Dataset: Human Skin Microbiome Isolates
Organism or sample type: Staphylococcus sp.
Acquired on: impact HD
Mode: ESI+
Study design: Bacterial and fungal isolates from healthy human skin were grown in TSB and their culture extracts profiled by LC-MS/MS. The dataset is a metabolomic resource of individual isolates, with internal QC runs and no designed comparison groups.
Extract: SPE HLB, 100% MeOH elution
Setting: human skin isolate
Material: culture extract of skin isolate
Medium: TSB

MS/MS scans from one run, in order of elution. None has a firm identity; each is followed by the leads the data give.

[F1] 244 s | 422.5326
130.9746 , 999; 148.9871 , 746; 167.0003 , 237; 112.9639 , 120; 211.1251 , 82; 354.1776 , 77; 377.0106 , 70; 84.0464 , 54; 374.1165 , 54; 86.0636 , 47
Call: Reads as inorganic or metal-containing ion.

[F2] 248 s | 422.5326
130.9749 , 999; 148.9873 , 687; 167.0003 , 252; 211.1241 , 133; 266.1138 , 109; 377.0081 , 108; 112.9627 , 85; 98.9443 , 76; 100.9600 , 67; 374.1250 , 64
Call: Reads as inorganic or metal-containing ion.

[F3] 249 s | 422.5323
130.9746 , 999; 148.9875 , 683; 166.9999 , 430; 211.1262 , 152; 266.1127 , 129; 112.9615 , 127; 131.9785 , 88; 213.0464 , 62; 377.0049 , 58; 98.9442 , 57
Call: Reads as inorganic or metal-containing ion.

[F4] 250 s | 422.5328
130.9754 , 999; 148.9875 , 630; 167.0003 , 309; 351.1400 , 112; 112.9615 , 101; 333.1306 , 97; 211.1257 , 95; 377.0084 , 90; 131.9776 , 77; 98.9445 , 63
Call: Reads as inorganic or metal-containing ion.

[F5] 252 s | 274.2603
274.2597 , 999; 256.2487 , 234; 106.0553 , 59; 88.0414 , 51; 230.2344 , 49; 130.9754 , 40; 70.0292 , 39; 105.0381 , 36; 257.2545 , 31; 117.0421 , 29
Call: Mass differences fit H2O to 256.2487. Small ions: 70.0292 C3H4NO+.

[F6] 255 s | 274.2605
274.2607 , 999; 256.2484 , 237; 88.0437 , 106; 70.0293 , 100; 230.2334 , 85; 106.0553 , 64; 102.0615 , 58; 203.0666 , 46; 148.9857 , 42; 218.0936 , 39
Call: Mass differences fit H2O to 256.2484. Small ions: 70.0293 C3H4NO+.

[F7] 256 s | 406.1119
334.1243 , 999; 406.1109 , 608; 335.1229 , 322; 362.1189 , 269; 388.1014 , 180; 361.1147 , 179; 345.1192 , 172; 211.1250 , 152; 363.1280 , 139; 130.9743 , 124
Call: Mass differences fit H2O to 388.1014.

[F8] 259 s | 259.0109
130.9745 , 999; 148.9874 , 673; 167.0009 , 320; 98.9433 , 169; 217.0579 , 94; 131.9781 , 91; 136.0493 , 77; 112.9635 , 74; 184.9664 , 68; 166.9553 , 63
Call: Reads as inorganic or metal-containing ion. A better scan would help confirm this.

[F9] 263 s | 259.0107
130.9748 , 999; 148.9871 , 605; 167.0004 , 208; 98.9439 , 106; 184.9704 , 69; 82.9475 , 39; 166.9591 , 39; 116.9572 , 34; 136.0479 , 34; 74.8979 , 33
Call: Reads as inorganic or metal-containing ion. A better scan would help confirm this.

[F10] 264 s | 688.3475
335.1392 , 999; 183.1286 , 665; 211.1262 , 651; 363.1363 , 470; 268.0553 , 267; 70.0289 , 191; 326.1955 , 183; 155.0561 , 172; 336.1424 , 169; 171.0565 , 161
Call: Small ions: 70.0289 C3H4NO+.

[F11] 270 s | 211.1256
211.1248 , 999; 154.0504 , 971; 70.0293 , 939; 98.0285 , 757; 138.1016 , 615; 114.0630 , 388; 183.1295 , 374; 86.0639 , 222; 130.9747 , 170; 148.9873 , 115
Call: Mass differences fit CO to 183.1295.

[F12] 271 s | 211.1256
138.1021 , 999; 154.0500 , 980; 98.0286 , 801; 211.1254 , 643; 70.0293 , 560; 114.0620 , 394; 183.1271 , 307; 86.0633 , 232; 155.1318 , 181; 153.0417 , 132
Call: Unknown.

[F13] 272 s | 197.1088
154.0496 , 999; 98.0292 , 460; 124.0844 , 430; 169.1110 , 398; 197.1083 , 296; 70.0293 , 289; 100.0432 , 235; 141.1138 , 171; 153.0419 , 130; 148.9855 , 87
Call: Unassigned.

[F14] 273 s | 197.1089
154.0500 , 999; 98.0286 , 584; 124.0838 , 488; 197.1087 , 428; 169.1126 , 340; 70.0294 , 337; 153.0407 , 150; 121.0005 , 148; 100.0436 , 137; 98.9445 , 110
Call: Mass differences fit CO to 169.1126.

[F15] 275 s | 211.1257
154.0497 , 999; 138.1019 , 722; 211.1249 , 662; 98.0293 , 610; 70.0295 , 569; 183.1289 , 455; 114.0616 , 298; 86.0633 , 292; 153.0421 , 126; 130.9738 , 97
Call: No annotation.

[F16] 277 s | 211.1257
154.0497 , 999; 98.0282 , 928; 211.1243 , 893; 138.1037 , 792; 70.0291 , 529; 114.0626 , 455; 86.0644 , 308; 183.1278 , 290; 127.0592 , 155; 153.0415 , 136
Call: Not annotated.

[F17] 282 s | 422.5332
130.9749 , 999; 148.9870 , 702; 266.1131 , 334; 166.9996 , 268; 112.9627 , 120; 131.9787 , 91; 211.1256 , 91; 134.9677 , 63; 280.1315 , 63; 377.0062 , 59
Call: Reads as inorganic or metal-containing ion. A better scan would help confirm this.

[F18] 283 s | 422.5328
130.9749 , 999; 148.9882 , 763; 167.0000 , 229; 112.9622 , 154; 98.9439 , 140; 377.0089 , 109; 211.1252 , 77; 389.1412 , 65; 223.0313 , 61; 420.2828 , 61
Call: Reads as inorganic or metal-containing ion.

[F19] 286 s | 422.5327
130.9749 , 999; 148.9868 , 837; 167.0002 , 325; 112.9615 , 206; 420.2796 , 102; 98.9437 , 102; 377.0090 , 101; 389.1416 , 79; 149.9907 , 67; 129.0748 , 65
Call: Reads as inorganic or metal-containing ion.

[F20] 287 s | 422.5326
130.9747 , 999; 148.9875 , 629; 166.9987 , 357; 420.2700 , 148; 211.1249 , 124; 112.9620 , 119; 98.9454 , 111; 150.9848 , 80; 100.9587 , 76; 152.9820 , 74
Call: Reads as inorganic or metal-containing ion.

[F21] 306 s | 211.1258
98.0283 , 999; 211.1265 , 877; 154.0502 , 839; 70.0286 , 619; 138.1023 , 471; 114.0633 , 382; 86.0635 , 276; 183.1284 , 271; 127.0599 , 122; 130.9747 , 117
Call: Not annotated.

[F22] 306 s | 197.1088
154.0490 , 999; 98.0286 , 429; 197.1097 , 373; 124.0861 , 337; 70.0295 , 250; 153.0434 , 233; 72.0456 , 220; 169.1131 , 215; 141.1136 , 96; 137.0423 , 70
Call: Mass differences fit CO to 169.1131.

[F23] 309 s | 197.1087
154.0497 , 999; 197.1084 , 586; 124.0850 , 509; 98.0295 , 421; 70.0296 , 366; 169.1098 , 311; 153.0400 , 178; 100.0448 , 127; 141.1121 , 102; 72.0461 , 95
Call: Not annotated.

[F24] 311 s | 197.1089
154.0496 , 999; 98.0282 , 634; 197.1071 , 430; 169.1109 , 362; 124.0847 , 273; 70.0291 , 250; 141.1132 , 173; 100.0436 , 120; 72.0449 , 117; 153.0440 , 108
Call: Not annotated.

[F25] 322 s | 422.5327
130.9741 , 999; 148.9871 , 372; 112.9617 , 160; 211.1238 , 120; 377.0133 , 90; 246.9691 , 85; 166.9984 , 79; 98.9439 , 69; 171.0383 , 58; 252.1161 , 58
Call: Reads as inorganic or metal-containing ion.

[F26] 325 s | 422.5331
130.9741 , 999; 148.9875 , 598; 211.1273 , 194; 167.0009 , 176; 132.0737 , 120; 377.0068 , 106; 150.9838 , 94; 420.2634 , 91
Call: Reads as inorganic or metal-containing ion.

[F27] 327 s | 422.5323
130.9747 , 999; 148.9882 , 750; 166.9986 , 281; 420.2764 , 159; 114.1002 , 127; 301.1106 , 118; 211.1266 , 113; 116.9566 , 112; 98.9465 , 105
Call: Reads as inorganic or metal-containing ion.

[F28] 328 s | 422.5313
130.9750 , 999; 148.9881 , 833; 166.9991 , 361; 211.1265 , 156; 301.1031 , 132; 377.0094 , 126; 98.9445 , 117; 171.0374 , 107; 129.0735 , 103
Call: Reads as inorganic or metal-containing ion.

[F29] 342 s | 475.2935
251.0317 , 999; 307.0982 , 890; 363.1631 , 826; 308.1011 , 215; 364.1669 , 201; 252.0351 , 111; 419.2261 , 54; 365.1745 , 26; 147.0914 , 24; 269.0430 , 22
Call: Best ion formula, uncertain: C26H35N8O+. This ion alone may not settle the call. Much of the strong signal is not assigned to this ion.

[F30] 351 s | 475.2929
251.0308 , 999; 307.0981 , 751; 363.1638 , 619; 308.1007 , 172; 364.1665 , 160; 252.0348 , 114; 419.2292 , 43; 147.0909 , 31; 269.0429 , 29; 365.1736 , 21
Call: Best ion formula, uncertain: C26H35N8O+. This ion alone may not settle the call. Much of the strong signal is not assigned to this ion.
